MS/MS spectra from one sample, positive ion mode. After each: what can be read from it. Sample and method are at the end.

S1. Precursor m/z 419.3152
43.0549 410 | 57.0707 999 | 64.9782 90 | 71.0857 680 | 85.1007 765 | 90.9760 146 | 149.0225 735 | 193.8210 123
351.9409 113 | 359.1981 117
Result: Tentative formulas, best first: C26H43O4+ (score 0.79, explains 53%). Top candidate: [M+H]+ of C26H42O4. Under C26H43O4+: peaks explained: 149.0225 C8H5O3+, 85.1007 C6H13+, 71.0857 C5H11+, 57.0707 C4H9+, 43.0549 C3H7+. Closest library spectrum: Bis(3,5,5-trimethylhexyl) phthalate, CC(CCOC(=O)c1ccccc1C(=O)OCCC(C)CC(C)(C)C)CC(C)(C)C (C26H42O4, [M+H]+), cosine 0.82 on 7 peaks; too weak to name it.

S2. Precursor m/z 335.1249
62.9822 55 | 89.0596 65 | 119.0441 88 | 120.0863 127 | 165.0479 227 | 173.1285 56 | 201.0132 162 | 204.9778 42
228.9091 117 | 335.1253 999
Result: Small ions: 89.0596 C4H9O2+. Possible markers: 89.0596 (polyethylene glycol unit). Formula: undetermined. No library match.

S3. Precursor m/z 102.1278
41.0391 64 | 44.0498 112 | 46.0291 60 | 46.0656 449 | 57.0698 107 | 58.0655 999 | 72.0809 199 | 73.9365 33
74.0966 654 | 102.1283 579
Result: [M+H]+ of C6H15N, probably Triethylamine, CCN(CC)CC. (p = 0.80).
Annotated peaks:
  41.0391 C3H5+ loss of C3H11N
  44.0498 C2H6N+ loss of C4H10
  46.0656 C2H8N+ loss of C4H8
  57.0698 C4H9+ loss of C2H7N
  58.0655 C3H8N+ loss of C3H8
  72.0809 C4H10N+ loss of C2H6
  74.0966 C4H12N+ loss of C2H4
  102.1283 precursor
Possible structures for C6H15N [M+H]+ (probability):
  Triethylamine, CCN(CC)CC, p=80%
  something else, p=20%

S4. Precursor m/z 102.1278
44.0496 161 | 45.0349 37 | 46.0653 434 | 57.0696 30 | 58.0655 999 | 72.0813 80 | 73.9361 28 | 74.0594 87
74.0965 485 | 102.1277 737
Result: [M+H]+ of C6H15N, probably Triethylamine, CCN(CC)CC. (p = 0.80).
Annotated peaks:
  44.0496 C2H6N+ loss of C4H10
  46.0653 C2H8N+ loss of C4H8
  58.0655 C3H8N+ loss of C3H8
  72.0813 C4H10N+ loss of C2H6
  74.0965 C4H12N+ loss of C2H4
  102.1277 precursor
Possible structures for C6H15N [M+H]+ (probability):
  Triethylamine, CCN(CC)CC, p=80%
  something else, p=20%

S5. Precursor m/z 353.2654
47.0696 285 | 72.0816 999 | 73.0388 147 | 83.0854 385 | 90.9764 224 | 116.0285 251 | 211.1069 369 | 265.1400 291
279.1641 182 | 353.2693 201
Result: Small ions: 83.0854 C6H11+, 73.0388 C2H5N2O+, 72.0816 C4H10N+. Formula: undetermined. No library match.

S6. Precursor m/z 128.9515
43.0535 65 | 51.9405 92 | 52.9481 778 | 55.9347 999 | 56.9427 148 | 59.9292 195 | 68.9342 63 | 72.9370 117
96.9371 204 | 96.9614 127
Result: Reads as inorganic or metal-containing ion. (p = 0.80).

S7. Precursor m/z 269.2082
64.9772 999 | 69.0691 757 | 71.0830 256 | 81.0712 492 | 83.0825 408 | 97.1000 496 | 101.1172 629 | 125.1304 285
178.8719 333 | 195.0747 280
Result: Small ions: 97.1000 C7H13+, 69.0691 C5H9+. Formula: undetermined. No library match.

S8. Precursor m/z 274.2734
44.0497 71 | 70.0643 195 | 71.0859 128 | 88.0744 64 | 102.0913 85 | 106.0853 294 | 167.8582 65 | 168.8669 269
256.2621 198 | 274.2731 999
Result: [M+H]+ of C16H35NO2; a weak lead is Lauryldiethanolamine, CCCCCCCCCCCCN(CCO)CCO or something close to it. (p = 0.60).
Annotated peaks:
  44.0497 C2H6N+
  70.0643 C4H8N+
  71.0859 C5H11+
  88.0744 C4H10NO+
  102.0913 C5H12NO+
  106.0853 C4H12NO2+
  256.2621 C16H34NO+ loss of H2O
  274.2731 precursor
Possible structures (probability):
  Lauryldiethanolamine, CCCCCCCCCCCCN(CCO)CCO as [M+H]+, p=39%
  Palmitic acid, CCCCCCCCCCCCCCCC(=O)O as [M+NH4]+, p=10%
  something else, p=51%

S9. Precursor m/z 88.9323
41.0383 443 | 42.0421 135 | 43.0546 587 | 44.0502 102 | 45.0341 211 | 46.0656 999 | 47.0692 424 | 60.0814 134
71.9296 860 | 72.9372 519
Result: Probably not a sample metabolite as such: iron adduct ion, FeHO2+. (p = 0.97).

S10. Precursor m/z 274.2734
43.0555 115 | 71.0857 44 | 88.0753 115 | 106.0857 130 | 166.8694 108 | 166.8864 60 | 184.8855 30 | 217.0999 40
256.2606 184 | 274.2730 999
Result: Small ions: 106.0857 C4H12NO2+, 88.0753 C4H10NO+, 71.0857 C5H11+. Formula: undetermined. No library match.

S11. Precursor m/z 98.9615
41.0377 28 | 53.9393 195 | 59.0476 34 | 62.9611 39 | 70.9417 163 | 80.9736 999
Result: Reads as inorganic or metal-containing ion. (p = 0.80).

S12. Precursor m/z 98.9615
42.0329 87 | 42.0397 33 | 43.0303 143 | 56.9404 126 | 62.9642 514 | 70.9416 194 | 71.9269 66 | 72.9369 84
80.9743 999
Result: Reads as inorganic or metal-containing ion. (p = 0.80).

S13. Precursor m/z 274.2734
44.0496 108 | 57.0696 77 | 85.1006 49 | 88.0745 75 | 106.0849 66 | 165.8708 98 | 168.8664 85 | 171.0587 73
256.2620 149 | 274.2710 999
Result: Neutral losses: H2O to 256.2620. Small ions: 88.0745 C4H10NO+, 85.1006 C6H13+, 57.0696 C4H9+, 44.0496 C2H6N+. Formula: undetermined. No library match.

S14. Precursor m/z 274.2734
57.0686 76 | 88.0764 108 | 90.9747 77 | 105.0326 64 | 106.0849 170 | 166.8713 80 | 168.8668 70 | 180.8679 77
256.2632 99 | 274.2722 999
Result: Likely formula C16H35NO2 ([M+H]+, ion C16H36NO2+).

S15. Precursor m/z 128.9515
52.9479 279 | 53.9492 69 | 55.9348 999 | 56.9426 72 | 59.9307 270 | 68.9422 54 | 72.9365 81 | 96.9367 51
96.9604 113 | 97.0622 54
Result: Reads as inorganic or metal-containing ion. (p = 0.80).

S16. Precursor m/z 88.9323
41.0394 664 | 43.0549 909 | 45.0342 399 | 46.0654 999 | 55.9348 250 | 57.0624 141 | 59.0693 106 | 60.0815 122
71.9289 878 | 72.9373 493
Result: Probably not a sample metabolite as such: iron adduct ion, FeHO2+. (p = 0.97).

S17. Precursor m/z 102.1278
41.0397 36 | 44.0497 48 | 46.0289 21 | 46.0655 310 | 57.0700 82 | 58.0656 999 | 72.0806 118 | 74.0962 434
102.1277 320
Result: [M+H]+ of C6H15N, probably Triethylamine, CCN(CC)CC. (p = 0.80).
Annotated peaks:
  44.0497 C2H6N+ loss of C4H10
  46.0655 C2H8N+ loss of C4H8
  57.0700 C4H9+ loss of C2H7N
  58.0656 C3H8N+ loss of C3H8
  72.0806 C4H10N+ loss of C2H6
  74.0962 C4H12N+ loss of C2H4
  102.1277 precursor
Possible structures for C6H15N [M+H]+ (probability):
  Triethylamine, CCN(CC)CC, p=80%
  something else, p=20%

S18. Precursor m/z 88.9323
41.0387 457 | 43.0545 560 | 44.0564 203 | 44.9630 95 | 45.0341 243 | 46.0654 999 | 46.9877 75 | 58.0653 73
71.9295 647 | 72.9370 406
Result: Probably not a sample metabolite as such: iron adduct ion, FeHO2+. (p = 0.97).

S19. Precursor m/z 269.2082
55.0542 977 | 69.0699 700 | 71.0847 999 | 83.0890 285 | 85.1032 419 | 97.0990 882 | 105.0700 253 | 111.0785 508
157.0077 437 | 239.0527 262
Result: Small ions: 71.0847 C5H11+, 69.0699 C5H9+, 55.0542 C4H7+. Formula: undetermined. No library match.

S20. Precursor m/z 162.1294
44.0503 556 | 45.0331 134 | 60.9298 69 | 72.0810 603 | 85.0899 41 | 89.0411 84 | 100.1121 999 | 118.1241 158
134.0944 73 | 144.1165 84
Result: Small ions: 100.1121 C6H14N+, 72.0810 C4H10N+, 44.0503 C2H6N+. Formula: undetermined. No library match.

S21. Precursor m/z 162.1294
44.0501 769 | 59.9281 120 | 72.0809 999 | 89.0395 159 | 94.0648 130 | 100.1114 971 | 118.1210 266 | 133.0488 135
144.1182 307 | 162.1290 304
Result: Neutral losses: H2O to 144.1182. Small ions: 100.1114 C6H14N+, 94.0648 C6H8N+, 72.0809 C4H10N+, 44.0501 C2H6N+. Formula: undetermined. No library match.

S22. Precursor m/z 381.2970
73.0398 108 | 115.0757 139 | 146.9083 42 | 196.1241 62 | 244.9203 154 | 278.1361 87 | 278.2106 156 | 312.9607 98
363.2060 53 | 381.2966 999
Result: Small ions: 115.0757 C6H11O2+, 73.0398 C2H5N2O+. Formula: undetermined. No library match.

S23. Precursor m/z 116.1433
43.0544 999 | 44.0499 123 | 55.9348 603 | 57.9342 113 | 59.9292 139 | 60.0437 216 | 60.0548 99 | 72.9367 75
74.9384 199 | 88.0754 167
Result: Likely formula C7H17N ([M+H]+, ion C7H18N+). Some main peaks are unassigned, so the spectrum may be mixed.

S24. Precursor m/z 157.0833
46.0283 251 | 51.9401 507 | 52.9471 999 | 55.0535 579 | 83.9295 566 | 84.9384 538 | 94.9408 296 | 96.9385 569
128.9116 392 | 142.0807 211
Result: Reads as inorganic or metal-containing ion. (p = 0.80).

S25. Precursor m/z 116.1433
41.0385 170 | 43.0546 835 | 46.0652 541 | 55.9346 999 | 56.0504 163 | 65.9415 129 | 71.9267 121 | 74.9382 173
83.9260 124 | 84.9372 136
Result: Likely formula C7H17N ([M+H]+, ion C7H18N+).

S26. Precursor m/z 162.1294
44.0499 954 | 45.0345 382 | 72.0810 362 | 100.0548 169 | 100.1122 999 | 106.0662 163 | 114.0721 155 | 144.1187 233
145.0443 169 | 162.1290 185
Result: Neutral losses: H2O to 144.1187, C4H8 to 106.0662. Small ions: 100.1122 C6H14N+, 72.0810 C4H10N+, 44.0499 C2H6N+. Formula: undetermined. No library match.

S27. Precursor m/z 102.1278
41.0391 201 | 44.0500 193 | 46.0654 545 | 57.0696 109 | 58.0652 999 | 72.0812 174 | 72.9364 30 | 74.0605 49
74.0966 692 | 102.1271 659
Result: [M+H]+ of C6H15N, probably Triethylamine, CCN(CC)CC. Likely class: Organonitrogen compounds. (p = 0.80).
Annotated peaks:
  41.0391 C3H5+ loss of C3H11N
  44.0500 C2H6N+ loss of C4H10
  46.0654 C2H8N+ loss of C4H8
  57.0696 C4H9+ loss of C2H7N
  58.0652 C3H8N+ loss of C3H8
  72.0812 C4H10N+ loss of C2H6
  74.0966 C4H12N+ loss of C2H4
  102.1271 precursor
Possible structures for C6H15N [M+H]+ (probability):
  Triethylamine, CCN(CC)CC, p=80%
  something else, p=20%

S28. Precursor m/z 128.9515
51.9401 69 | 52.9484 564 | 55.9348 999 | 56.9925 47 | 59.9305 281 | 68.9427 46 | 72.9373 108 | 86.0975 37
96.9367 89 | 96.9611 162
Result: Reads as inorganic or metal-containing ion. (p = 0.80).

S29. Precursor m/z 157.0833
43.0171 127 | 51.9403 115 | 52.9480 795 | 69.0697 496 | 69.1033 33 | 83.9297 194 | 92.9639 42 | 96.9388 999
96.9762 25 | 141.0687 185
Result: Reads as inorganic or metal-containing ion. (p = 0.80).

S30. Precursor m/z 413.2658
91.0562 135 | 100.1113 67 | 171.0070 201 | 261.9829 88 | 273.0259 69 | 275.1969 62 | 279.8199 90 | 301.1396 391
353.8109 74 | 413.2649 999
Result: [M+Na]+ of C24H38O4; a weak lead is Diisooctyl phthalate, CC(C)CCCCCOC(=O)c1ccccc1C(=O)OCCCCCC(C)C or something close to it.

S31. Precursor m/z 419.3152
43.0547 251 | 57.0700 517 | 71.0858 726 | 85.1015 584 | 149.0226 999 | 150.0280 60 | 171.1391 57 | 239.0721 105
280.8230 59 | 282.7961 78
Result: Tentative formulas, best first: C26H43O4+ (score 0.80, explains 54%). Top candidate: [M+H]+ of C26H42O4. Under C26H43O4+: peaks explained: 149.0226 C8H5O3+, 85.1015 C6H13+, 71.0858 C5H11+, 57.0700 C4H9+, 43.0547 C3H7+. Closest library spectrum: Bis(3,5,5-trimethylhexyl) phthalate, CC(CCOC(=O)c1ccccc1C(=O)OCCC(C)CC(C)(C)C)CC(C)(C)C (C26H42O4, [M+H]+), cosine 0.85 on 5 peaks; too weak to name it.

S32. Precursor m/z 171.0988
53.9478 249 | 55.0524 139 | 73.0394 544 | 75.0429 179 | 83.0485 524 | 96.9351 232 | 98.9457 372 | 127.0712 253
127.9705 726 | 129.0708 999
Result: Small ions: 75.0429 C3H7O2+. Formula: undetermined. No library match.

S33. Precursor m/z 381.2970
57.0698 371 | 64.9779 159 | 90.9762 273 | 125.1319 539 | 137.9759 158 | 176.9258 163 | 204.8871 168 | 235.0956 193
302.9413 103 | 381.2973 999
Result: Small ions: 125.1319 C9H17+, 57.0698 C4H9+. Formula: undetermined. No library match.

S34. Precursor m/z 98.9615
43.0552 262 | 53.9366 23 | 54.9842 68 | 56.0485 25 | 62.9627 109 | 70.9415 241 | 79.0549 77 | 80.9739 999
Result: Reads as inorganic or metal-containing ion. (p = 0.80).

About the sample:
Sample origin: Homo sapiens
Acquired on: 6545 Q-TOF LC/MS
Study: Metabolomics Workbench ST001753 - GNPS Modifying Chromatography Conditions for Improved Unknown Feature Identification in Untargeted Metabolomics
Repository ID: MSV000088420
